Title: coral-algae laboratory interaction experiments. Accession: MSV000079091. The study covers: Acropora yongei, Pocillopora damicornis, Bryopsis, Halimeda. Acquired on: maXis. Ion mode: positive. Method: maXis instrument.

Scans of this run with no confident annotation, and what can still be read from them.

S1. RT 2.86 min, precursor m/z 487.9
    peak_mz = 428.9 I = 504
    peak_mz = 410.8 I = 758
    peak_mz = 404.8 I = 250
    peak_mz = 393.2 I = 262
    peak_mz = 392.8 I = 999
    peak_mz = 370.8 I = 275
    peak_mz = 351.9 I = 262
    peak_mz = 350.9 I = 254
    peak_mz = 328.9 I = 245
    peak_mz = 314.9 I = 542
Likely inorganic or metal-containing ion.

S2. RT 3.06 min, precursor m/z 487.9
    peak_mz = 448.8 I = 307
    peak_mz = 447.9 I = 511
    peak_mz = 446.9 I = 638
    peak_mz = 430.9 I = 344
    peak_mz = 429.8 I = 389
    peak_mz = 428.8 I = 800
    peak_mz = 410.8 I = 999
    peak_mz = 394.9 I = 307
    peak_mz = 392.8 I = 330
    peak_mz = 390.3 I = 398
Likely inorganic or metal-containing ion.

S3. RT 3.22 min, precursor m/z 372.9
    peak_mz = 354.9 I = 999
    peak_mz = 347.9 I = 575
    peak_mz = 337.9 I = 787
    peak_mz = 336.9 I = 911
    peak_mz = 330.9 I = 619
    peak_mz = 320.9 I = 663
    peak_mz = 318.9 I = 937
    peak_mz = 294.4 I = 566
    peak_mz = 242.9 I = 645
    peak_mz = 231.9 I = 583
Likely inorganic or metal-containing ion.

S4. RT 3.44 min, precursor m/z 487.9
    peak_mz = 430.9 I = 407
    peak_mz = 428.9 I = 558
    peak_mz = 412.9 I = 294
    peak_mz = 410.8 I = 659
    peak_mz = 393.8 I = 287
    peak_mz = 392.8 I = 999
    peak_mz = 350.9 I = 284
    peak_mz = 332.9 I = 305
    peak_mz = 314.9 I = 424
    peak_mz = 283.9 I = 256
Likely inorganic or metal-containing ion.

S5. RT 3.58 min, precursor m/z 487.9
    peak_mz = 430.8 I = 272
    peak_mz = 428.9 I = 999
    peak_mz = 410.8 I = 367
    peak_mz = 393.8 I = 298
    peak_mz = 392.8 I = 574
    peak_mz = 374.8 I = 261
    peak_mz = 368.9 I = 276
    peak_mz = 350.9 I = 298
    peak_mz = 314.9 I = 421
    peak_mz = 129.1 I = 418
Likely inorganic or metal-containing ion.

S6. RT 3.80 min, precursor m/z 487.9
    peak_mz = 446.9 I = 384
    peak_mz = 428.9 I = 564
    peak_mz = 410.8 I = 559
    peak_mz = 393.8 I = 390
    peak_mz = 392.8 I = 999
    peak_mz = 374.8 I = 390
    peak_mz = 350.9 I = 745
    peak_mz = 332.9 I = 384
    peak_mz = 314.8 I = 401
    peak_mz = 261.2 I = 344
Likely inorganic or metal-containing ion.

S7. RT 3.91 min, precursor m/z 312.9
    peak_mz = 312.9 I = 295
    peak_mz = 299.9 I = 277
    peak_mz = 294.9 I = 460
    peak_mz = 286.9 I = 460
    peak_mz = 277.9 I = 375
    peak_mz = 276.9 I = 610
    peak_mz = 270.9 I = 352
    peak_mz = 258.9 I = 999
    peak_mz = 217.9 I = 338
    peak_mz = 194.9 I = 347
Likely inorganic or metal-containing ion.

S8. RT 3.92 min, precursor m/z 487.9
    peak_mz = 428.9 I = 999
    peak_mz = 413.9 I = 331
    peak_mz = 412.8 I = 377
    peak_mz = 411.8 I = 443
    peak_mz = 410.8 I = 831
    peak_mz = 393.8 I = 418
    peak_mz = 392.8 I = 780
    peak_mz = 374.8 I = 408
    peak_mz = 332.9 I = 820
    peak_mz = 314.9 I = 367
Likely inorganic or metal-containing ion.

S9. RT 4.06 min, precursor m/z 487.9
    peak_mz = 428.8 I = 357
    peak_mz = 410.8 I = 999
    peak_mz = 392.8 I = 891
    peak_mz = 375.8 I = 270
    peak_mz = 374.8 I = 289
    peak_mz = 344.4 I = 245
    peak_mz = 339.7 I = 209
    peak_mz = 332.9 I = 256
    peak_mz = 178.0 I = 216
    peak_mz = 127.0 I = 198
Likely inorganic or metal-containing ion.

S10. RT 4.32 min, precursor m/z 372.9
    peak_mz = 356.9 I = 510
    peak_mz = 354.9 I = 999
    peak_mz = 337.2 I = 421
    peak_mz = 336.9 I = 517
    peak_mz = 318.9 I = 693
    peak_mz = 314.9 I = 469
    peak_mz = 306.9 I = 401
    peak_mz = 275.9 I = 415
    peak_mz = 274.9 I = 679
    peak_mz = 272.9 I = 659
Likely inorganic or metal-containing ion.

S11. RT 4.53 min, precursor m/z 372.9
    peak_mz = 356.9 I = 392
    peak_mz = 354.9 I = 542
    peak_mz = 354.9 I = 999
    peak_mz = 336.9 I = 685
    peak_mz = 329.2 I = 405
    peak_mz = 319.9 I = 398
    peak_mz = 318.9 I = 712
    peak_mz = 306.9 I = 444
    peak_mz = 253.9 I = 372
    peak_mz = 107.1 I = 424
Likely inorganic or metal-containing ion.

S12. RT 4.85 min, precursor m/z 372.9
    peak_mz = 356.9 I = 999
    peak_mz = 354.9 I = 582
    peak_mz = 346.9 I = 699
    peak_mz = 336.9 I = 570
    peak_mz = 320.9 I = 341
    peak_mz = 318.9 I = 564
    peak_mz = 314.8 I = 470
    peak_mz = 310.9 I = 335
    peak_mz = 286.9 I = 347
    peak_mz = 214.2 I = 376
Likely inorganic or metal-containing ion.

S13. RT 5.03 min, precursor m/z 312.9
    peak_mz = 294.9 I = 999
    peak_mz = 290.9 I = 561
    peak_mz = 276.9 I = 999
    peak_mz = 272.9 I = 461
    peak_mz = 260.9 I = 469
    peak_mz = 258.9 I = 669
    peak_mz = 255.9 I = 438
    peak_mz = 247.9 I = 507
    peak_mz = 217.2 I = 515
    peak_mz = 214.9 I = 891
Likely inorganic or metal-containing ion.

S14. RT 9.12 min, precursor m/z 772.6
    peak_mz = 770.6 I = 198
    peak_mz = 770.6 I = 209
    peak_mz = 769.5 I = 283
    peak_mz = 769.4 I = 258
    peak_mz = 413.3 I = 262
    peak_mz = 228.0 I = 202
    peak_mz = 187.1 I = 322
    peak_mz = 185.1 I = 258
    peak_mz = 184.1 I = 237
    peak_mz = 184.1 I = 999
Tentatively the lipid PC O-36:2 (C44H86NO7P, [M+H]+).

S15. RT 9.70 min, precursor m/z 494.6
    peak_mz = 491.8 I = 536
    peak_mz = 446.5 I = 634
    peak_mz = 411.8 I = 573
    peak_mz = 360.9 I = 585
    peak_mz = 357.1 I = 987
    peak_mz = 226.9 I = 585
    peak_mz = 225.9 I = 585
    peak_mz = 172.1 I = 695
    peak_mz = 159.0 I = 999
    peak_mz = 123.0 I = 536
Likely inorganic or metal-containing ion.
